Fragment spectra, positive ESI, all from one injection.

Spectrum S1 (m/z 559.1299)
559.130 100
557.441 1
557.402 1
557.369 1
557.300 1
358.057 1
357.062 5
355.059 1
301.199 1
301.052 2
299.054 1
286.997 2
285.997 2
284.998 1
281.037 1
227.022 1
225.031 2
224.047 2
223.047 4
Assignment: Best ion formula, uncertain: C26H25ClN6NaO3S+. This scan alone may not settle the call. Confidence 0.69. Retention time: 372 s.
Candidates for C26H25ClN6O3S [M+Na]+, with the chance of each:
  N#CCCN(C1CCCC1)S(=O)(=O)c1ccc(Nc2ncc3c(n2)-c2ccc(Cl)cc2NC(=O)C3)cc1, p=0.08
  [C-]#[N+]CCN(C1CCCC1)S(=O)(=O)c1ccc(Nc2ncc3c(n2)-c2ccc(Cl)cc2NC(=O)C3)cc1, p=0.03
  something else, p=0.89

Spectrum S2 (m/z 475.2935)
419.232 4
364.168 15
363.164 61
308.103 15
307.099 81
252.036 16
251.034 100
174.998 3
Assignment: Best ion formula, uncertain: C26H35N8O+. This ion alone may not settle the call. Retention time: 339 s.

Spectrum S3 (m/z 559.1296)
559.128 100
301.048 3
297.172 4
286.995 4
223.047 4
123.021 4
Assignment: Best ion formula, uncertain: C26H25ClN6NaO3S+. This scan alone may not settle the call. Confidence 0.69. Retention time: 369 s.
Candidates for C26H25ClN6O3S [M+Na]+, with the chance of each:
  N#CCCN(C1CCCC1)S(=O)(=O)c1ccc(Nc2ncc3c(n2)-c2ccc(Cl)cc2NC(=O)C3)cc1, p=0.08
  [C-]#[N+]CCN(C1CCCC1)S(=O)(=O)c1ccc(Nc2ncc3c(n2)-c2ccc(Cl)cc2NC(=O)C3)cc1, p=0.03
  something else, p=0.89

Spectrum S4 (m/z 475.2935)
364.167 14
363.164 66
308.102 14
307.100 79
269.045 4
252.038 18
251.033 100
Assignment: Best ion formula, uncertain: C26H35N8O+. This ion alone may not settle the call. Some main peaks are unassigned, so the spectrum may be mixed. Retention time: 344 s.

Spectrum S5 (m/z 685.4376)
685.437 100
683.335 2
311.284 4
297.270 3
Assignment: Best ion formula, uncertain: C42H63NaO4P+. This scan alone may not settle the call. Confidence 0.76. Retention time: 402 s.

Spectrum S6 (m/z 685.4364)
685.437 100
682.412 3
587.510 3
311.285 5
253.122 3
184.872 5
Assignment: Best ion formula, uncertain: C42H63NaO4P+. This scan alone may not settle the call. Retention time: 400 s.

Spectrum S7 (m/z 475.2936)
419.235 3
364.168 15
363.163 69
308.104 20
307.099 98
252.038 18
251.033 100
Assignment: Best ion formula, uncertain: C26H35N8O+. This ion alone may not settle the call. Some main peaks are unassigned, so the spectrum may be mixed. Retention time: 338 s.

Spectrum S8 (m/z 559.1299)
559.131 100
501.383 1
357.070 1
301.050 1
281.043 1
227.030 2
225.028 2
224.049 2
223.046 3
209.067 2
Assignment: Best ion formula, uncertain: C26H25ClN6NaO3S+. This scan alone may not settle the call. Confidence 0.69. Retention time: 371 s.
Candidates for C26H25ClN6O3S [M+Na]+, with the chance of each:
  N#CCCN(C1CCCC1)S(=O)(=O)c1ccc(Nc2ncc3c(n2)-c2ccc(Cl)cc2NC(=O)C3)cc1, p=0.08
  [C-]#[N+]CCN(C1CCCC1)S(=O)(=O)c1ccc(Nc2ncc3c(n2)-c2ccc(Cl)cc2NC(=O)C3)cc1, p=0.03
  something else, p=0.89

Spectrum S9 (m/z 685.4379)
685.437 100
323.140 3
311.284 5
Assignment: Best ion formula, uncertain: C42H63NaO4P+. This scan alone may not settle the call. Confidence 0.77. Retention time: 399 s.

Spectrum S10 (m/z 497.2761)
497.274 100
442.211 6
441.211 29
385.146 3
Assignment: Best ion formula, uncertain: C26H34N8NaO+. This scan alone may not settle the call. Confidence 0.78. Retention time: 344 s.

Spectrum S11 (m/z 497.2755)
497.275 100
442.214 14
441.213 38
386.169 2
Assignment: Best ion formula, uncertain: C26H34N8NaO+. Confidence 0.52. Retention time: 343 s.
Candidates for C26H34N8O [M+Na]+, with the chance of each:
  Lerociclib, CC(C)N1CCN(c2ccc(Nc3ncc4cc5n(c4n3)C3(CCCCC3)CNC5=O)nc2)CC1, p=0.10
  something else, p=0.90

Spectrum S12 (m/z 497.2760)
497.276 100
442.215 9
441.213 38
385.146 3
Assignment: Best ion formula, uncertain: C26H34N8NaO+. This scan alone may not settle the call. Confidence 0.78. Retention time: 341 s.

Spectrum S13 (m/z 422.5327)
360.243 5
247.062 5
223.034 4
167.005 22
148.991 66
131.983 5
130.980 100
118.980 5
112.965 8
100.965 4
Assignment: Likely inorganic or metal-containing ion. Confidence 0.80. Retention time: 309 s.

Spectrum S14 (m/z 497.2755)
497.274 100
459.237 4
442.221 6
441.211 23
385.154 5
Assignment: Best ion formula, uncertain: C26H34N8NaO+. This scan alone may not settle the call. Confidence 0.78. Retention time: 338 s.

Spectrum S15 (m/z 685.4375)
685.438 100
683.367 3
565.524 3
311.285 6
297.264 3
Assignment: Best ion formula, uncertain: C42H63NaO4P+. This scan alone may not settle the call. Retention time: 397 s.

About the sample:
Mass spectrometer: impact HD
Preparation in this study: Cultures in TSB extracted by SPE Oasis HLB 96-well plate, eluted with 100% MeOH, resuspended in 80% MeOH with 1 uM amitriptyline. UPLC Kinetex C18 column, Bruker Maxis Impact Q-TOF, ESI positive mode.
Run type: pooled QC
Dataset: Human Skin Microbiome Isolates
Tags: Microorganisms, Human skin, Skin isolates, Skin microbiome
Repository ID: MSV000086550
